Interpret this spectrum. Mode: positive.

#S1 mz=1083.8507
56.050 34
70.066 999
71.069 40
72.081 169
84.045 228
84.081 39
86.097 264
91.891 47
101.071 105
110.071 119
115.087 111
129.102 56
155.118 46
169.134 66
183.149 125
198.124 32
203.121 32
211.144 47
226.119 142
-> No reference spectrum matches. No formula scored well. Low-mass fragments fit 169.134 C9H17N2O+, 129.102 C6H13N2O+, 115.087 C5H11N2O+, 110.071 C5H8N3+, 101.071 C4H9N2O+, 86.097 C5H12N+, 84.045 C4H6NO+, 72.081 C4H10N+, 70.066 C4H8N+. Commonly read as 86.097 (leucine or isoleucine immonium), 84.045 (glutamate or glutamine fragment), 70.066 (proline immonium), though other structures fit. RT 245 s.

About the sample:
Sample origin: Homo sapiens
Mass spectrometer: Q Exactive
Run details: material: human milk
Keywords: Human milk, Breastmilk
